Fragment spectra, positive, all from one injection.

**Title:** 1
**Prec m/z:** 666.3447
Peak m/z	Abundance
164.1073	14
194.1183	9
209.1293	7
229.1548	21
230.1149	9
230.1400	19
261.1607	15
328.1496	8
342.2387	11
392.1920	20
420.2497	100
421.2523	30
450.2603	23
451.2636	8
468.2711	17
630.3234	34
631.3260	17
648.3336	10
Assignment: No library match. Formula: undetermined. Neutral losses: H2O to 648.3336, 2 H2O to 630.3234, C12H20O10 to 342.2387. Low-mass fragments fit 164.1073 C10H14NO+. Eluted at 3.0 min.

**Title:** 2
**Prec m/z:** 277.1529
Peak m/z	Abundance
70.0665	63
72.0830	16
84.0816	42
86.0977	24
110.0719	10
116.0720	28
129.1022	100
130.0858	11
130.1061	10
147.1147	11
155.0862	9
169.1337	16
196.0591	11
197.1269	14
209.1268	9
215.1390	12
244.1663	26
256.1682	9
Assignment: Ion formula probably C13H22N2NaO3+. Another ion of the same compound would help confirm this. Eluted at 2.5 min.
Annotated peaks: 215.1390: C10H19N2O3+ (C3H3Na lost); 209.1268: C9H18N2NaO2+ (C4H4O lost); 197.1269: C8H18N2NaO2+ (C5H4O lost); 169.1337: C9H17N2O+ (C4H5NaO2 lost); 155.0862: C12H11+ (CH11N2NaO3 lost); 130.0858: C6H12NO2+ (C7H10NNaO lost); 129.1022: C6H13N2O+ (C7H9NaO2 lost); 84.0816: C5H10N+ (C8H12NNaO3 lost)

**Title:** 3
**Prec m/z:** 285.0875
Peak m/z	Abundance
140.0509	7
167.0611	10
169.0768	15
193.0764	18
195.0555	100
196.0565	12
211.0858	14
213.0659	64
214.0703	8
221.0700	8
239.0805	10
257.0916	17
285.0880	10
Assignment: Likely formula C15H12N2O4 ([M+H]+, ion C15H13N2O4+). Likely class: Harmala alkaloids. Eluted at 4.1 min.
Annotated peaks: 285.0880: precursor; 257.0916: C14H13N2O3+ (CO lost); 213.0659: C12H9N2O2+ (C3H4O2 lost); 195.0555: C12H7N2O+ (C3H6O3 lost); 193.0764: C13H9N2+ (C2H4O4 lost); 169.0768: C11H9N2+ (C4H4O4 lost); 167.0611: C11H7N2+ (C4H6O4 lost)
Structure candidates for C15H12N2O4 [M+H]+, most likely first: O=C(O)c1cc2c([nH]c3ccccc32)c(C(=O)CCO)n1 (in silico): 11%; CC(O)C(=O)c1nc(C(=O)O)cc2c1[nH]c1ccccc12 (in silico): 4%; not listed: 85%

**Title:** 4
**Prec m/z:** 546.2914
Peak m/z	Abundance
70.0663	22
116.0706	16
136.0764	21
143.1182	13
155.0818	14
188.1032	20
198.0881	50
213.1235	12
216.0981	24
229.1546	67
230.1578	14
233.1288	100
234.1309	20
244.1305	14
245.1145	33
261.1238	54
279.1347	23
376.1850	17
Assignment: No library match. Formula: undetermined. Low-mass fragments fit 155.0818 C7H11N2O2+, 143.1182 C7H15N2O+, 136.0764 C8H10NO+, 116.0706 C5H10NO2+. Commonly read as 136.0764 (tyrosine immonium), though other structures fit. Eluted at 3.0 min.

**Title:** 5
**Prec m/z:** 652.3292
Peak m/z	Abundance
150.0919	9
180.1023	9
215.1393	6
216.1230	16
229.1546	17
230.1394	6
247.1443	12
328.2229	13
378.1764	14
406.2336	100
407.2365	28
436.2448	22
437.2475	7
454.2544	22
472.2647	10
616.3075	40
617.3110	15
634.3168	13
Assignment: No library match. Formula: undetermined. Neutral losses: 2 H2O to 616.3075, C6H12O6 to 472.2647, C12H20O10 to 328.2229. Low-mass fragments fit 150.0919 C9H12NO+. Eluted at 2.6 min.

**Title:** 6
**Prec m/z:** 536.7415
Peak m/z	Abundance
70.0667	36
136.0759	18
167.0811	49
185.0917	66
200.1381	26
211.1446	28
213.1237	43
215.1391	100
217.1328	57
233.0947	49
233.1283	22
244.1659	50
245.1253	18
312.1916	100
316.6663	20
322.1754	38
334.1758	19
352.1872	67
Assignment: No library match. Formula: undetermined. Low-mass fragments fit 136.0759 C8H10NO+. Commonly read as 136.0759 (tyrosine immonium), though other structures fit. Eluted at 3.0 min.

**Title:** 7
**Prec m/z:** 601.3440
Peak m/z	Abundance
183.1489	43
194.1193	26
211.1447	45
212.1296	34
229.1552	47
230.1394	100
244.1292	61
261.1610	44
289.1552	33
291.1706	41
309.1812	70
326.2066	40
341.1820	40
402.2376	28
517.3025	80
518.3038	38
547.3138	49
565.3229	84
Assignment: Likely formula C28H48N4O10 ([M+H]+, ion C28H49N4O10+). Eluted at 3.4 min.
Annotated peaks: 565.3229: C28H45N4O8+ (2 H2O lost); 547.3138: C28H43N4O7+ (3 H2O lost); 402.2376: C19H34N2O7+•; 309.1812: C16H25N2O4+; 291.1706: C16H23N2O3+; 289.1552: C16H21N2O3+; 261.1610: C15H21N2O2+; 244.1292: C10H18N3O4+; 230.1394: C11H20NO4+; 229.1552: C11H21N2O3+; 211.1447: C11H19N2O2+; 183.1489: C10H19N2O+

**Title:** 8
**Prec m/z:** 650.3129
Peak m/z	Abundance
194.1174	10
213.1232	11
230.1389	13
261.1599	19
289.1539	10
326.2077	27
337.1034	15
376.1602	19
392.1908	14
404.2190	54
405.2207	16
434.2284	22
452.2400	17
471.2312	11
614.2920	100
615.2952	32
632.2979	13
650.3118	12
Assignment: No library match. Formula: undetermined. Neutral losses: 2 H2O to 614.2920, C12H20O10 to 326.2077. Eluted at 2.3 min.

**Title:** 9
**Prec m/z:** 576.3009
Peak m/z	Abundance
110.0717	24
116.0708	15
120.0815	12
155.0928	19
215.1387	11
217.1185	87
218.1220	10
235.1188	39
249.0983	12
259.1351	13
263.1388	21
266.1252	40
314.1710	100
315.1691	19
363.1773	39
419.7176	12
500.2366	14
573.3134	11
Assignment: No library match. Formula: undetermined. Low-mass fragments fit 155.0928 C6H11N4O+, 120.0815 C8H10N+, 116.0708 C5H10NO2+, 110.0717 C5H8N3+. Commonly read as 110.0717 (histidine immonium), though other structures fit. Eluted at 2.5 min.

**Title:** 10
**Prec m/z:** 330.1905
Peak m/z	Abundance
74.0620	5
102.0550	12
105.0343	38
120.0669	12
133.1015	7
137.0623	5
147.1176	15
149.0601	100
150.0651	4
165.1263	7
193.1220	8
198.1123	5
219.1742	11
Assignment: Tentatively 2-[2-[2-(2-methoxyethoxy)ethoxy]ethoxy]ethyl benzoate, COCCOCCOCCOCCOC(=O)c1ccccc1 (C16H24O6, [M+NH4]+). Eluted at 4.5 min.
Annotated peaks: 219.1742: C15H23O+ (CH5NO5 lost); 198.1123: C10H16NO3+ (C6H12O3 lost); 193.1220: C12H17O2+ (C4H11NO4 lost); 149.0601: C9H9O2+ (C7H19NO4 lost); 147.1176: C11H15+ (C5H13NO6 lost); 133.1015: C10H13+ (C6H15NO6 lost); 105.0343: C7H5O+
Structure candidates for C16H24O6 [M+NH4]+, most likely first: 2-[2-[2-(2-methoxyethoxy)ethoxy]ethoxy]ethyl benzoate, COCCOCCOCCOCCOC(=O)c1ccccc1: 60%; not listed: 40%

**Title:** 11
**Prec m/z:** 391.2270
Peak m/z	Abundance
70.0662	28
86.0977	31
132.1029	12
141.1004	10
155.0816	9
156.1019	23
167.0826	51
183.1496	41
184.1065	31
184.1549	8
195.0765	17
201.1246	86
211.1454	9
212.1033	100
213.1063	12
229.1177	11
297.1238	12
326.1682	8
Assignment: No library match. Formula: undetermined. Low-mass fragments fit 156.1019 C8H14NO2+, 155.0816 C7H11N2O2+. Eluted at 3.7 min.

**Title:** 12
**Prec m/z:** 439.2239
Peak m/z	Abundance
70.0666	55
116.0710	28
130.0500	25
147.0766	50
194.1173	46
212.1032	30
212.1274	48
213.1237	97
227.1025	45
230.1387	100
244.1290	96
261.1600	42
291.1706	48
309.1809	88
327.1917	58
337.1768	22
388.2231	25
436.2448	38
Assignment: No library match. Formula: undetermined. Low-mass fragments fit 147.0766 C5H11N2O3+, 130.0500 C5H8NO3+, 116.0710 C5H10NO2+. Eluted at 2.8 min.

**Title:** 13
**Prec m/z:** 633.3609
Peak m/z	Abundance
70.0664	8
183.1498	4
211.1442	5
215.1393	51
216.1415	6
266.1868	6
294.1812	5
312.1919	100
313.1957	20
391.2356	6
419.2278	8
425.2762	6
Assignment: Likely formula C31H48N6O8 ([M+H]+, ion C31H49N6O8+). Eluted at 3.7 min.
Annotated peaks: 425.2762: C21H37N4O5+; 391.2356: C20H31N4O4+; 312.1919: C15H26N3O4+; 294.1812: C15H24N3O3+; 266.1868: C14H24N3O2+; 215.1393: C10H19N2O3+; 211.1442: C11H19N2O2+; 183.1498: C10H19N2O+

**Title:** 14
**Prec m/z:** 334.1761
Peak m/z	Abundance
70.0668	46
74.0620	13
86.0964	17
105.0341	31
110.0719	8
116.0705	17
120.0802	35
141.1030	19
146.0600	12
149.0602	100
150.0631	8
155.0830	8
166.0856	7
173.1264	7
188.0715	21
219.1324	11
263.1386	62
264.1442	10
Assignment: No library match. Formula: undetermined. Low-mass fragments fit 141.1030 C7H13N2O+, 116.0705 C5H10NO2+, 110.0719 C5H8N3+, 86.0964 C5H12N+. Commonly read as 86.0964 (leucine or isoleucine immonium), though other structures fit. Eluted at 2.6 min.

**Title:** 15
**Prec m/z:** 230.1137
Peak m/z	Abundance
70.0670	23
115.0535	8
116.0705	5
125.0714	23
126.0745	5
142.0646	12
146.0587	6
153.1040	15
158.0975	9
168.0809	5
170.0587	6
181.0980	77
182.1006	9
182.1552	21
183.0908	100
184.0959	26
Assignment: Ion formula probably C9H16N3O4+. This spectrum alone may not be enough to confirm it. Much of the strong signal is not assigned to this ion. Eluted at 2.6 min.

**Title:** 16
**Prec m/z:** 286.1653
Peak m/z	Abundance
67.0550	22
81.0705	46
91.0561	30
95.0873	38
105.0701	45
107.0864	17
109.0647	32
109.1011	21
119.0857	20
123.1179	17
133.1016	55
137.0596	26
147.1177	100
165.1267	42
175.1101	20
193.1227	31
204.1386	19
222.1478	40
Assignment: A weak lead: FA 12:2;O2 amide of glycine, C14H23NO5, [M+H]+. Eluted at 4.7 min.
Annotated peaks: 204.1386: C13H18NO+ (CH6O4 lost); 193.1227: C12H17O2+ (C2H7NO3 lost); 165.1267: C11H17O+ (C3H7NO4 lost); 147.1177: C11H15+ (C3H9NO5 lost); 137.0596: C8H9O2+ (C6H15NO3 lost); 133.1016: C10H13+ (C4H11NO5 lost); 123.1179: C9H15+ (C5H9NO5 lost); 119.0857: C9H11+ (C5H13NO5 lost); 109.1011: C8H13+ (C6H11NO5 lost); 109.0647: C7H9O+ (C7H15NO4 lost); 107.0864: C8H11+ (C6H13NO5 lost); 105.0701: C8H9+ (C6H15NO5 lost); 81.0705: C6H9+; 67.0550: C5H7+

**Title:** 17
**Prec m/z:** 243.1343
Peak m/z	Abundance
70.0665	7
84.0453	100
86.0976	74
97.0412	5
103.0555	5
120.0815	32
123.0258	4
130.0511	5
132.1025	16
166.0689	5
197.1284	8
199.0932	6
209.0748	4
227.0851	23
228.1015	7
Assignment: Likely formula C11H18N2O4 ([M+H]+, ion C11H19N2O4+). Likely class: Carboxylic acids and derivatives. This scan alone may not settle the call. Eluted at 2.6 min.
Annotated peaks: 197.1284: C10H17N2O2+ (CH2O2 lost); 132.1025: C6H14NO2+ (C5H5NO2 lost); 130.0511: C5H8NO3+ (C6H11NO lost); 120.0815: C8H10N+ (C3H9NO4 lost); 86.0976: C5H12N+ (C6H7NO4 lost); 84.0453: C4H6NO+ (C7H13NO3 lost)
Structure candidates for C11H18N2O4 [M+H]+, most likely first: Pyroglutamylleucine, CC(C)CC(NC(=O)C1CCC(=O)N1)C(=O)O: 21%; not listed: 79%

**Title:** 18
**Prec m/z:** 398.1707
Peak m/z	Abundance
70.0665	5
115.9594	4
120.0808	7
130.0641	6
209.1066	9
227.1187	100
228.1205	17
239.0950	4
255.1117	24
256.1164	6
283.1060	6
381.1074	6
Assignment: Likely formula C21H23N3O5 ([M+H]+, ion C21H24N3O5+). Eluted at 3.8 min.
Annotated peaks: 227.1187: C14H15N2O+ (C7H9NO4 lost); 120.0808: C8H10N+
Structure candidates for C21H23N3O5 [M+H]+, most likely first: O=C(Cc1c[nH]c2ccccc12)C(=O)N1CCCC1C(=O)N1CCCC1C(=O)O (in silico): 21%; not listed: 79%

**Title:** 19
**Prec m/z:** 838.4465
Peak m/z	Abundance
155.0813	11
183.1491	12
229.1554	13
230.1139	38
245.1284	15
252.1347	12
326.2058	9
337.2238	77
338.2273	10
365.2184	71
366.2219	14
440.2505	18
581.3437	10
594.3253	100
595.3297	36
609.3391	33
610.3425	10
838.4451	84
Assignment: [M+H]+ of C41H59N9O10; a weak lead is CCC(C)C(NC(=O)C1CCCN1C(=O)CNC(=O)C1CCCN1C(=O)C(Cc1ccccc1)NC(=O)C1CCCN1)C(=O)N1CCCC1C(=O)NC(CC(N)=O)C(=O)O or something close to it. Likely class: Peptidomimetics. Eluted at 3.5 min.
Annotated peaks: 838.4451: precursor; 594.3253: C27H44N7O8+; 326.2058: C12H24N9O2+; 252.1347: C12H18N3O3+; 245.1284: C14H17N2O2+; 230.1139: C9H16N3O4+; 229.1554: C11H21N2O3+; 183.1491: C10H19N2O+; 155.0813: C7H11N2O2+
Structure candidates for C41H59N9O10 [M+H]+, most likely first: CCC(C)C(NC(=O)C1CCCN1C(=O)CNC(=O)C1CCCN1C(=O)C(Cc1ccccc1)NC(=O)C1CCCN1)C(=O)N1CCCC1C(=O)NC(CC(N)=O)C(=O)O: 52%; CC(C)CC(NC(=O)C1CCCN1C(=O)CNC(=O)C1CCCN1C(=O)C(Cc1ccccc1)NC(=O)C1CCCN1)C(=O)N1CCCC1C(=O)NC(CC(N)=O)C(=O)O (in silico): 5%; not listed: 43%

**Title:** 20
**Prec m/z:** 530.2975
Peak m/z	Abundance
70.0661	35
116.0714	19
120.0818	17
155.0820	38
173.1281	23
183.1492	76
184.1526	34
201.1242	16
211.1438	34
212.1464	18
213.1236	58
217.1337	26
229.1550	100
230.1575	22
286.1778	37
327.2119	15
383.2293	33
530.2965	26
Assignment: Ion formula probably C27H40N5O6+. Eluted at 3.5 min.
Annotated peaks: 530.2965: precursor; 383.2293: C18H31N4O5+ (C9H9NO lost); 229.1550: C11H21N2O3+; 217.1337: C13H17N2O+; 213.1236: C10H17N2O3+; 211.1438: C11H19N2O2+; 201.1242: C9H17N2O3+; 183.1492: C10H19N2O+; 173.1281: C8H17N2O2+; 155.0820: C7H11N2O2+; 120.0818: C8H10N+; 116.0714: C5H10NO2+; 70.0661: C4H8N+
Structure candidates for C27H39N5O6 [M+H]+, most likely first: CCC(C)C(NC(=O)C1CCCN1C(=O)C(Cc1ccccc1)NC(=O)C1CCCN1C(=O)CN)C(=O)O: 15%; CCC(C)C(NC(=O)C1CCCN1C(=O)CNC(=O)C1CCCN1C(=O)C(N)Cc1ccccc1)C(=O)O: 7%; not listed: 78%

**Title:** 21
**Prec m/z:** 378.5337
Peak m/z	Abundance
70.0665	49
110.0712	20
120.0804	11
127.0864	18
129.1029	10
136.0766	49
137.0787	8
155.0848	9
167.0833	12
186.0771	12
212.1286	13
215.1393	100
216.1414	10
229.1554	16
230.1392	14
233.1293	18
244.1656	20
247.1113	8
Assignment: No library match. Formula: undetermined. Low-mass fragments fit 129.1029 C6H13N2O+, 127.0864 C6H11N2O+, 120.0804 C8H10N+, 110.0712 C5H8N3+. Commonly read as 110.0712 (histidine immonium), though other structures fit. Eluted at 2.5 min.

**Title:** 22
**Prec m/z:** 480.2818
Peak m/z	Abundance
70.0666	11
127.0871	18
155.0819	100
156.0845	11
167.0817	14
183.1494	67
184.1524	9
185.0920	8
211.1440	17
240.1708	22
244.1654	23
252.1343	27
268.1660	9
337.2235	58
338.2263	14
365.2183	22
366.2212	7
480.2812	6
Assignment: [M+H]+ of C23H37N5O6; a weak lead is CCC(C)C(NC(=O)C1CCCN1C(=O)CNC(=O)C1CCCN1)C(=O)N1CCCC1C(=O)O or something close to it. Likely class: Polypeptides. Eluted at 3.0 min.
Annotated peaks: 480.2812: precursor; 365.2183: C18H29N4O4+ (C5H9NO2 lost); 337.2235: C17H29N4O3+ (C6H9NO3 lost); 268.1660: C13H22N3O3+; 252.1343: C12H18N3O3+; 244.1654: C11H22N3O3+; 240.1708: C12H22N3O2+; 211.1440: C11H19N2O2+; 185.0920: C8H13N2O3+; 183.1494: C10H19N2O+; 167.0817: C8H11N2O2+; 155.0819: C7H11N2O2+; 127.0871: C6H11N2O+
Structure candidates for C23H37N5O6 [M+H]+, most likely first: CCC(C)C(NC(=O)C1CCCN1C(=O)CNC(=O)C1CCCN1)C(=O)N1CCCC1C(=O)O: 55%; CC(C)CC(NC(=O)C1CCCN1C(=O)CNC(=O)C1CCCN1)C(=O)N1CCCC1C(=O)O (in silico): 3%; not listed: 42%

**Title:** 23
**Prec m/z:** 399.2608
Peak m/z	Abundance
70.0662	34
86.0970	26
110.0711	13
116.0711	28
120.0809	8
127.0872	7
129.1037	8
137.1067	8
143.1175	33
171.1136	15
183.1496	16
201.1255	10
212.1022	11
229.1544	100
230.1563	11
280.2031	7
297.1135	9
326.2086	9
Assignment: Likely formula C19H34N4O5 ([M+H]+, ion C19H35N4O5+). Likely class: Polypeptides. This scan alone may not settle the call. Eluted at 3.3 min.
Annotated peaks: 326.2086: C16H28N3O4+ (C3H7NO lost); 280.2031: C15H26N3O2+ (C4H9NO3 lost); 229.1544: C11H21N2O3+ (C8H14N2O2 lost); 183.1496: C10H19N2O+; 171.1136: C8H15N2O2+; 143.1175: C7H15N2O+; 137.1067: C8H13N2+; 127.0872: C6H11N2O+; 120.0809: C8H10N+; 116.0711: C5H10NO2+; 110.0711: C5H8N3+; 86.0970: C5H12N+; 70.0662: C4H8N+

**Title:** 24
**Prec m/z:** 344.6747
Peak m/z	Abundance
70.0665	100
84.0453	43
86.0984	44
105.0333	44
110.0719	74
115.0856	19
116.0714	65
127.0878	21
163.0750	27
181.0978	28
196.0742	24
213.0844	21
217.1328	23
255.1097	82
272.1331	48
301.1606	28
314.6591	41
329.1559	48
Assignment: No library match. Formula: undetermined. Low-mass fragments fit 110.0719 C5H8N3+, 105.0333 C7H5O+. Commonly read as 110.0719 (histidine immonium), 105.0333 (benzoyl), though other structures fit. Eluted at 2.9 min.

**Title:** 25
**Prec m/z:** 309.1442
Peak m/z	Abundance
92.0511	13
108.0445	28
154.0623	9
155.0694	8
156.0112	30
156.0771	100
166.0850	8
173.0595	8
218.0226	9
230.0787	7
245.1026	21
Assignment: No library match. Formula: undetermined. Low-mass fragments fit 156.0771 C6H10N3O2+, 108.0445 C6H6NO+. Eluted at 3.9 min.

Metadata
Organism: Homo sapiens
MS platform: maXis
Material: milk feed
Clinical group: preterm infant
Method: C18 RP-UHPLC, positive mode, Bruker maXis
Title: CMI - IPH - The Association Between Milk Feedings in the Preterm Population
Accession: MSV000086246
